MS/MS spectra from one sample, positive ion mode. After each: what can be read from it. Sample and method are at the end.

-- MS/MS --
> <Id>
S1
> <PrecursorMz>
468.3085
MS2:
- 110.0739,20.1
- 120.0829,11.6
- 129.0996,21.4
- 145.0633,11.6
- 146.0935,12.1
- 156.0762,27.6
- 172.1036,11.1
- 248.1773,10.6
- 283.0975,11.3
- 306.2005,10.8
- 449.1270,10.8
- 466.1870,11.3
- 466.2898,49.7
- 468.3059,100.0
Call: Ion formula probably C24H42N3O6+. This scan alone may not settle the call. Retention 244 s.

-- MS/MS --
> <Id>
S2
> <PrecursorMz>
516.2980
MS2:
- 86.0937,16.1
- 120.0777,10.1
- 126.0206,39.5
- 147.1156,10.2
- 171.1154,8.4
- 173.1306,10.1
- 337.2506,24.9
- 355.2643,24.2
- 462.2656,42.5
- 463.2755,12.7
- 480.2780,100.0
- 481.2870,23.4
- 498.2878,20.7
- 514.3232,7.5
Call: Tentatively taurohyocholic acid, CC(CCC(=O)NCCS(=O)(=O)O)C1CCC2C3C(O)C(O)C4CC(O)CCC4(C)C3CCC12C (C26H45NO7S, [M+H]+). Confidence 0.53. Retention 248 s.
Chance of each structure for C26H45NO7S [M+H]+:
- taurohyocholic acid, CC(CCC(=O)NCCS(=O)(=O)O)C1CCC2C3C(O)C(O)C4CC(O)CCC4(C)C3CCC12C (0.53)
- CC(CCC(=O)NCCS(=O)(=O)O)C1CCC2C3CC(O)C4CC(O)CCC4(C)C3CC(O)C12C (0.07)
- CC(CCC(=O)NCCS(=O)(=O)O)C1CCC2C3(O)CCC4CC(O)CCC4(C)C3CC(O)C12C (0.05)
- not listed (0.35)
Assigned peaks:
- 126.0206 C2H8NO3S+
- 147.1156 C11H15+
- 171.1154 C13H15+
- 337.2506 C24H33O+
- 355.2643 C21H39O2S+
- 462.2656 C26H40NO4S+ (loss of 3 H2O)
- 498.2878 C26H44NO6S+ (loss of H2O)

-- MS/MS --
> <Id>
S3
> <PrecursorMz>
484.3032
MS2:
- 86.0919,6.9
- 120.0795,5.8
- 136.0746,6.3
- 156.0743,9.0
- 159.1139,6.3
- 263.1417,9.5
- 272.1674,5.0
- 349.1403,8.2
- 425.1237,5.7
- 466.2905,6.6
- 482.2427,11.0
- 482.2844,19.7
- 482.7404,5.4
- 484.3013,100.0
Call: Precursor loses H2O to 466.2905. Small ions: 120.0795 C8H10N+. Commonly read as 120.0795 (phenylalanine immonium), though other structures fit. Retention 222 s.

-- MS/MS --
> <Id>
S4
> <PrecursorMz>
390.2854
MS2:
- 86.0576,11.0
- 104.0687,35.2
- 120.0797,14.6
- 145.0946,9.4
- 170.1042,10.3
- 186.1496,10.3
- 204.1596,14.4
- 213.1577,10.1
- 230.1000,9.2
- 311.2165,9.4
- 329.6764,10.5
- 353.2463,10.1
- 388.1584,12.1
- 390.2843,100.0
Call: Small ions: 120.0797 C8H10N+. Commonly read as 120.0797 (phenylalanine immonium), though other structures fit. Retention 246 s.

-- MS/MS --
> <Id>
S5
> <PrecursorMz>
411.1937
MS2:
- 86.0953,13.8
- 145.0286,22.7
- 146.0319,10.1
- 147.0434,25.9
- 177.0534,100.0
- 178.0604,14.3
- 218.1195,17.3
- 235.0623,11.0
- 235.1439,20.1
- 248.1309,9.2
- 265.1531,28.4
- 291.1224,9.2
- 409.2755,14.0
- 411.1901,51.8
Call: Ion formula probably C23H27N2O5+. This scan alone may not settle the call. Confidence 0.69. Retention 236 s.
Chance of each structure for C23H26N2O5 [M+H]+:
- COc1cc(C=CC(=O)NCCCCNC(=O)C=Cc2ccc(O)cc2)ccc1O (0.24)
- Coumaroyl feruloylputrescine, COc1cc(C=CC(=O)N(CCCCN)C(=O)C=Cc2ccc(O)cc2)ccc1O (0.03)
- not listed (0.73)
Assigned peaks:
- 86.0953 C5H12N+
- 145.0286 C9H5O2+
- 147.0434 C9H7O2+
- 177.0534 C10H9O3+
- 235.0623 C15H9NO2+•
- 235.1439 C13H19N2O2+
- 265.1531 C14H21N2O3+
- 291.1224 C16H19O5+
- 411.1901 precursor

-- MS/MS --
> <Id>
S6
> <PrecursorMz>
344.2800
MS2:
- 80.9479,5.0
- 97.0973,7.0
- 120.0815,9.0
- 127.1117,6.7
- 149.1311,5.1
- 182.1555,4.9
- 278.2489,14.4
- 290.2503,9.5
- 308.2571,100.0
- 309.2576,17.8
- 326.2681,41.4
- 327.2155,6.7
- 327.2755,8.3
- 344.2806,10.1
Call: Ion formula C19H38NO4+; adduct and structure open. This scan alone may not settle the call. Confidence 0.97. Retention 249 s.
Assigned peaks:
- 127.1117 C8H15O+
- 149.1311 C11H17+
- 308.2571 C19H34NO2+ (loss of 2 H2O)
- 326.2681 C19H36NO3+ (loss of H2O)
- 344.2806 precursor

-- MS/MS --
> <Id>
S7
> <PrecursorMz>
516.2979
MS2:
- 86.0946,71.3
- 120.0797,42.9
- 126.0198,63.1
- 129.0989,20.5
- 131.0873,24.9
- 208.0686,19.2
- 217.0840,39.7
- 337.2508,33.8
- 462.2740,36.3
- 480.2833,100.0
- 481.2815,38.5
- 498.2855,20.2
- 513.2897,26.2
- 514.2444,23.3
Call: Ion formula probably C26H46NO7S+. Retention 241 s.

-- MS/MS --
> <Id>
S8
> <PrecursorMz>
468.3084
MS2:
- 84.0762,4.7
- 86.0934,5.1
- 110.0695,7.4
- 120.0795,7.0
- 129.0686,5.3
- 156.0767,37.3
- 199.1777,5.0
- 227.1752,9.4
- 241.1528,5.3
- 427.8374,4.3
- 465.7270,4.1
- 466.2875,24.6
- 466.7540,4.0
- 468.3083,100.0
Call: Small ions: 129.0686 C10H9+, 120.0795 C8H10N+. Commonly read as 120.0795 (phenylalanine immonium), though other structures fit. Retention 231 s.

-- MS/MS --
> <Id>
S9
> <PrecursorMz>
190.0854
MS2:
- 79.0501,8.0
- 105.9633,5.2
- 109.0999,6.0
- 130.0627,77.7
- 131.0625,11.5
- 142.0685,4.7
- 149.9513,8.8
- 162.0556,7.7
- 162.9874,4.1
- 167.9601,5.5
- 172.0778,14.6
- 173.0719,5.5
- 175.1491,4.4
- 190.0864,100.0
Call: Ion formula C11H12NO2+; adduct and structure open. This scan alone may not settle the call. Retention 234 s.

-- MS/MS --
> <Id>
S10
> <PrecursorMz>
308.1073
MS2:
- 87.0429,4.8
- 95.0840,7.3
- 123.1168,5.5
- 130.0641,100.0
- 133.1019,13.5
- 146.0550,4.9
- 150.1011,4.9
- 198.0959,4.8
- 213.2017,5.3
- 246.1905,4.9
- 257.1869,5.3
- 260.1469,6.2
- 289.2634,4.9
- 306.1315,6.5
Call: Small ions: 130.0641 C9H8N+, 123.1168 C9H15+. Commonly read as 130.0641 (indole methylene), though other structures fit. Retention 217 s.

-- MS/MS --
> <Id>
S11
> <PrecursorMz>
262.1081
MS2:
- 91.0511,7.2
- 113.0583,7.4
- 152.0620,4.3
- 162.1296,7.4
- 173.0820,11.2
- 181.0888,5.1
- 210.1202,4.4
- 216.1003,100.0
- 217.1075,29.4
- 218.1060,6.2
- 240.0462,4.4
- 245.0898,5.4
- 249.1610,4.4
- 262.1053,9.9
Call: Ion C14H16NO4+, likely [M+H]+ of C14H15NO4; structure open. Confidence 0.77. Retention 217 s.
Assigned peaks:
- 113.0583 C6H9O2+
- 173.0820 C11H11NO+•
- 216.1003 C13H14NO2+ (loss of CH2O2)
- 262.1053 precursor

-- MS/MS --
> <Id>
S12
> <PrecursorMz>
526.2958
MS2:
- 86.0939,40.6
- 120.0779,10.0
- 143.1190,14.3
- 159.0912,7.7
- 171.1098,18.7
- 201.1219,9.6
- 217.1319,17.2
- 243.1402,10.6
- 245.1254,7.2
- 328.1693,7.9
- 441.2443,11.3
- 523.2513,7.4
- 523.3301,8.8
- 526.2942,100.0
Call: Small ions: 159.0912 C10H11N2+. Commonly read as 159.0912 (tryptophan immonium), though other structures fit. Retention 225 s.

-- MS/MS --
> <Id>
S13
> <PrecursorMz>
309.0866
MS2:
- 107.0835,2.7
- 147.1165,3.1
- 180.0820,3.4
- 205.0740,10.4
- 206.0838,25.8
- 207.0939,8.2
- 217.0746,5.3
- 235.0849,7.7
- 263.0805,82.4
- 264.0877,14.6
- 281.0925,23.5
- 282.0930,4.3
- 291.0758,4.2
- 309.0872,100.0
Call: [M+H]+ of C17H12N2O4, probably Flazin, O=C(O)c1cc2c([nH]c3ccccc32)c(-c2ccc(CO)o2)n1. Confidence 0.79. Retention 239 s.
Chance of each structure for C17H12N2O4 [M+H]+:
- Flazin, O=C(O)c1cc2c([nH]c3ccccc32)c(-c2ccc(CO)o2)n1 (0.79)
- not listed (0.21)
Assigned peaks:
- 205.0740 C14H9N2+
- 206.0838 C14H10N2+•
- 217.0746 C15H9N2+ (loss of C2H4O4)
- 235.0849 C15H11N2O+ (loss of C2H2O3)
- 263.0805 C16H11N2O2+ (loss of CH2O2)
- 264.0877 C16H12N2O2+•
- 291.0758 C17H11N2O3+ (loss of H2O)
- 309.0872 precursor

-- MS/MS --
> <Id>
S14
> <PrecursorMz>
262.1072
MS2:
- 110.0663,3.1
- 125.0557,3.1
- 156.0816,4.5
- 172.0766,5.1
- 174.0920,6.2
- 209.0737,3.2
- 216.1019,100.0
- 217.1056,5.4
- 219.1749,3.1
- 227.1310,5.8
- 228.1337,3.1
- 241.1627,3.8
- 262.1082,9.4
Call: Ion formula probably C14H16NO4+. Retention 219 s.

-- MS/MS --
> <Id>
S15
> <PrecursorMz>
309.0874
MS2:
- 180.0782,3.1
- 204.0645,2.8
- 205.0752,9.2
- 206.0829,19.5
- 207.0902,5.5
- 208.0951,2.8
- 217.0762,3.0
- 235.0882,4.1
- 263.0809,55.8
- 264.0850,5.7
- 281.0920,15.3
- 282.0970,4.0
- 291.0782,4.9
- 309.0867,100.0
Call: Ion C17H13N2O4+, likely [M+H]+ of C17H12N2O4; structure open. This scan alone may not settle the call. Confidence 0.80. Retention 241 s.
Chance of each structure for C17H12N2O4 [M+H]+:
- Flazin, O=C(O)c1cc2c([nH]c3ccccc32)c(-c2ccc(CO)o2)n1 (0.34)
- not listed (0.66)
Assigned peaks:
- 204.0645 C11H10NO3+
- 205.0752 C14H9N2+
- 206.0829 C14H10N2+•
- 207.0902 C14H11N2+
- 263.0809 C16H11N2O2+ (loss of CH2O2)
- 309.0867 precursor

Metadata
Organism: Mus musculus
MS platform: maXis
Study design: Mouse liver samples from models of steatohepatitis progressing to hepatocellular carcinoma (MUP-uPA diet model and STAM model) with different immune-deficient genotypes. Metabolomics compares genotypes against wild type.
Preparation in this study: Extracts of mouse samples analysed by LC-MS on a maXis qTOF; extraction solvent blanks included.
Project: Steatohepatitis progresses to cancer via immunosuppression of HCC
Keywords: HCC, NAFLD, NASH
MassIVE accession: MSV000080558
